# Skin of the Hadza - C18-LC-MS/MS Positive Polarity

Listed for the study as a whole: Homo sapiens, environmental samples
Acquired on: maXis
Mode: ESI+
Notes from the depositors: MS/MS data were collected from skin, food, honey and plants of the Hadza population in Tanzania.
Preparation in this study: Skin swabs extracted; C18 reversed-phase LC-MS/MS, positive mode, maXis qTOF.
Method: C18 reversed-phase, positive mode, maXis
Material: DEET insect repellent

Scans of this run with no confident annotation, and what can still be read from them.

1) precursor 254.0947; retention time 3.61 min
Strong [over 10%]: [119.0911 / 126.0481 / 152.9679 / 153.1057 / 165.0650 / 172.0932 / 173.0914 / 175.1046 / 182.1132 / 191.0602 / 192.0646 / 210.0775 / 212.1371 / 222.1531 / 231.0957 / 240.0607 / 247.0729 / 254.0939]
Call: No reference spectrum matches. No formula scored well.

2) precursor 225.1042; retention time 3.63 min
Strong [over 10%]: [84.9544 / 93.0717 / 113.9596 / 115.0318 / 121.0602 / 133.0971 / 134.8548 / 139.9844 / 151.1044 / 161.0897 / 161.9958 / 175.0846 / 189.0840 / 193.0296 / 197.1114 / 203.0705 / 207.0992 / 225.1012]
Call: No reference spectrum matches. No formula scored well. Precursor loses 2 H2O to 189.0840, C2H2O3 to 151.1044.

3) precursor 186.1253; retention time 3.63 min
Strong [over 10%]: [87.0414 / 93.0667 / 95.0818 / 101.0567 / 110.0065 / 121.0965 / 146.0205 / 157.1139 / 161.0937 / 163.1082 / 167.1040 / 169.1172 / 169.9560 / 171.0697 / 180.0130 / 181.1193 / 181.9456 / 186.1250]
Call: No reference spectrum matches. No formula scored well.

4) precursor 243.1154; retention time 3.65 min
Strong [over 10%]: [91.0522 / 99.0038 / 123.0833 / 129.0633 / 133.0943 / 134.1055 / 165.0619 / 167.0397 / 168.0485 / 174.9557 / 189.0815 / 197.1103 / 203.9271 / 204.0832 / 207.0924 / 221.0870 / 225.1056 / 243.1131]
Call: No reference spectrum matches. No formula scored well. Precursor loses H2O to 225.1056, CH2O2 to 197.1103.

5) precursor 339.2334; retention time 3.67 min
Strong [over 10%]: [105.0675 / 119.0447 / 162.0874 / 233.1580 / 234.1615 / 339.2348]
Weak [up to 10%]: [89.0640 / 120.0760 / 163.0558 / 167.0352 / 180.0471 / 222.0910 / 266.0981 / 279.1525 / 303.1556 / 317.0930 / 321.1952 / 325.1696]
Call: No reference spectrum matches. No formula scored well.

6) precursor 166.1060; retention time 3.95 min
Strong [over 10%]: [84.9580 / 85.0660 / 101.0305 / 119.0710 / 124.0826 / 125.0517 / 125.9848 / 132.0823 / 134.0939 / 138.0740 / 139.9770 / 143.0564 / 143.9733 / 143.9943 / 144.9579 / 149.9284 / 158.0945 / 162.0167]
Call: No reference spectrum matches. No formula scored well. Precursor loses C2H4 to 138.0740.

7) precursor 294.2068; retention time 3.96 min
Strong [over 10%]: [204.0948 / 277.1813 [C17H25O3+ loss of NH3] / 278.1839]
Weak [up to 10%]: [205.0964 / 277.1417]
Call: Ion formula probably C17H28NO3+.

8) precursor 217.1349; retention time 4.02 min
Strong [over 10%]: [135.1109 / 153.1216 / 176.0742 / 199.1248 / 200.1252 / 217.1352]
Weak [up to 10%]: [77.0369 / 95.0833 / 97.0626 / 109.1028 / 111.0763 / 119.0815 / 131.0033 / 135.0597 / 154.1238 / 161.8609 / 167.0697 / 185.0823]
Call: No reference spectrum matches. No formula scored well. Precursor loses H2O to 199.1248. Small ions: 109.1028 C8H13+.

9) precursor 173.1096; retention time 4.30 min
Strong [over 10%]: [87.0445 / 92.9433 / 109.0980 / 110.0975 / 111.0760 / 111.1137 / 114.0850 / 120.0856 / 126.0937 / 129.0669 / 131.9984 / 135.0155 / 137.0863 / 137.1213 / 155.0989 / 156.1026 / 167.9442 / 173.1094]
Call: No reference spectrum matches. No formula scored well. Precursor loses H2O to 155.0989.

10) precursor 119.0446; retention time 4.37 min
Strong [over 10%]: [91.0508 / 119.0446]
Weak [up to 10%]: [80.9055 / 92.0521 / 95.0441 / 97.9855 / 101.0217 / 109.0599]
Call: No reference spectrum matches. Ranked ion formulas (unconfirmed): C3H7N2O3+ 0.16. Precursor loses CO to 91.0508.

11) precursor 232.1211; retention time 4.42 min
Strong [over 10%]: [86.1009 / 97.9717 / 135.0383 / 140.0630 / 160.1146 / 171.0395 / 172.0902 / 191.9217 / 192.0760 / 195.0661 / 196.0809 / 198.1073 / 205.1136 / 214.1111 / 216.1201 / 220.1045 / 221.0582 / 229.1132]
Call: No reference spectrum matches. No formula scored well. Precursor loses H2O to 214.1111.

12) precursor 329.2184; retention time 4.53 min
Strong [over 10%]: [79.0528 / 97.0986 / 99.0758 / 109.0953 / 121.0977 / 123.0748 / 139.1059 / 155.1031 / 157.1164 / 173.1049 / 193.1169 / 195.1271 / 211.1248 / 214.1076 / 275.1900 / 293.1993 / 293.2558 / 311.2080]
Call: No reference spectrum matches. Ranked ion formulas (unconfirmed): C15H29N4O4+ 0.33. Precursor loses H2O to 311.2080.

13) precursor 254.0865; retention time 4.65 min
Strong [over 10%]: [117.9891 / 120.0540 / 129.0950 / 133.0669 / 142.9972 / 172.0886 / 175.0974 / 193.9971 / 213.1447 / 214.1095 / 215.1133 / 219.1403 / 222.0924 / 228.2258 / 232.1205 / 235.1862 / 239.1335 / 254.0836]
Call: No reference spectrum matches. No formula scored well.

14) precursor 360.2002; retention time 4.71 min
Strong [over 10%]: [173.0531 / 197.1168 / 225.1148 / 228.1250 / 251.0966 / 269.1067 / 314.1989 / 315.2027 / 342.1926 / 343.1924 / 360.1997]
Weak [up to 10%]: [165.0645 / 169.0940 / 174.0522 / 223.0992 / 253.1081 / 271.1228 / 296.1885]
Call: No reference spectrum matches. Ranked ion formulas (unconfirmed): C17H30NO7+ 0.56. Top candidate: [M+H]+ of C17H29NO7. Assuming C17H30NO7+: peaks explained: 342.1926 C17H28NO6+, 314.1989 C16H28NO5+, 296.1885 C16H26NO4+, 228.1250 C11H18NO4+, 197.1168 C11H17O3+.

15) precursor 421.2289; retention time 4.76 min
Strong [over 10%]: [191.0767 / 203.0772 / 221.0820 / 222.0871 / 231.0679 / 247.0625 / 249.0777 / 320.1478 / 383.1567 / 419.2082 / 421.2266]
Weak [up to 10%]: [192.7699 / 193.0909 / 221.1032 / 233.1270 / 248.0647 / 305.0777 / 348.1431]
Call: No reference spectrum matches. No formula scored well.

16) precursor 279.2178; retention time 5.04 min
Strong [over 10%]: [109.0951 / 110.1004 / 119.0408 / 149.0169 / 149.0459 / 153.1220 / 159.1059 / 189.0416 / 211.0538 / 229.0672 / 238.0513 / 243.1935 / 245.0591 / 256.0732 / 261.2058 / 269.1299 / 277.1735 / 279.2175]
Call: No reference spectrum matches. No formula scored well. Precursor loses H2O to 261.2058.

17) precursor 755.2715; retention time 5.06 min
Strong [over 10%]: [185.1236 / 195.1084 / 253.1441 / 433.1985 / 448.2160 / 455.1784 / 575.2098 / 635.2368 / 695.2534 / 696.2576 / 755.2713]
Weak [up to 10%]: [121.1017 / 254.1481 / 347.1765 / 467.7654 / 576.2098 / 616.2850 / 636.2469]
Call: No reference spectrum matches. No formula scored well. Precursor loses C2H4O2 to 695.2534, C6H12O6 to 575.2098. Small ions: 121.1017 C9H13+.

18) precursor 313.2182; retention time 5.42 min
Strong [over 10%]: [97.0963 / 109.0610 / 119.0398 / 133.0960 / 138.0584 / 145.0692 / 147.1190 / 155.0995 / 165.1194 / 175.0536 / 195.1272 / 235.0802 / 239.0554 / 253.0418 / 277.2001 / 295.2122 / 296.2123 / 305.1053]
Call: Ion formula probably C21H29O2+. The call may need more than this one scan. Some main peaks are unassigned, so the spectrum may be mixed.

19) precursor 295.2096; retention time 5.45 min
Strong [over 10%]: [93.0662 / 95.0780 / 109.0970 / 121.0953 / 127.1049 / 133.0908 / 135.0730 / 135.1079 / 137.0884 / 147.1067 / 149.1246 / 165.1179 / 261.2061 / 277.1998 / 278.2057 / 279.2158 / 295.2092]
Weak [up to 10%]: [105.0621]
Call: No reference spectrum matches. No formula scored well. Precursor loses H2O to 277.1998.

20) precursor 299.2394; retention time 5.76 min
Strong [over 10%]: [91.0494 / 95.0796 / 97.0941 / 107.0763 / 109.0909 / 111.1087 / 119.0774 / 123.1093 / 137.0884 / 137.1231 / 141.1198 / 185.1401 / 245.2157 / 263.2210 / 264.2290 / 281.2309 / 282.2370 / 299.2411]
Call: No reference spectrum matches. No formula scored well.

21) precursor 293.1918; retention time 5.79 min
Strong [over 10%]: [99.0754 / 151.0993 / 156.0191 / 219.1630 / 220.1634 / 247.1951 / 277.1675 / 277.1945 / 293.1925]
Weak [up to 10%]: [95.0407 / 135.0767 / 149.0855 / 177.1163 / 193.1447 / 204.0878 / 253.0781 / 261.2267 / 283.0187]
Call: Ion formula probably C21H25O+. Another ion of the same compound would help confirm this.

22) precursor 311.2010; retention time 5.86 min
Strong [over 10%]: [247.1884 / 275.1808 [C21H23+ loss of 2 H2O] / 293.1923 [C21H25O+ loss of H2O] / 294.1962]
Weak [up to 10%]: [101.0132 / 117.0624 / 139.1001 / 167.0622 / 167.0982 / 191.1025 / 197.0935 / 211.1152 / 269.1862 / 290.1263 / 300.0402 / 300.0781 / 309.1796 / 311.2012 [precursor]]
Call: Ion formula probably C21H27O2+.
Structure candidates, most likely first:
Nomegestrol, CC(=O)C1(O)CCC2C3C=C(C)C4=CC(=O)CCC4C3CCC21C as [M+H-H2O]+ (0.10)
CC12CCC3C4CCC(=O)C=C4C=CC3C1CCC21C=CCO1 as [M+H]+ (0.05)
something else (0.85)

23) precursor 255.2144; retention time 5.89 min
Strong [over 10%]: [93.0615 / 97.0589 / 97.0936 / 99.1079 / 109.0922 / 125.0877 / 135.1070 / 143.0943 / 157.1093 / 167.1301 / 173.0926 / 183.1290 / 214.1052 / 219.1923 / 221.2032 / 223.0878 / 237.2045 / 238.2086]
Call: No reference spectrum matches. No formula scored well. Precursor loses H2O to 237.2045, 2 H2O to 219.1923.

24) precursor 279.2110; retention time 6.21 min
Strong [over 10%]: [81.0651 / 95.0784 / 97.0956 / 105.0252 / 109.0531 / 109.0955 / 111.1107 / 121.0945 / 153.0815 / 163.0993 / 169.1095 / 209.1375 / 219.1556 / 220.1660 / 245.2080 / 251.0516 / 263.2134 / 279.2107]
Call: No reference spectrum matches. No formula scored well.

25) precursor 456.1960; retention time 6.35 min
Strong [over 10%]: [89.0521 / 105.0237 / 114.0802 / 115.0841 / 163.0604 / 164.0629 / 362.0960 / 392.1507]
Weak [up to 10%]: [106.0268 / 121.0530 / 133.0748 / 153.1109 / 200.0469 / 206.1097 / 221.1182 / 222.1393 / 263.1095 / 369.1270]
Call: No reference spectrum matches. No formula scored well.
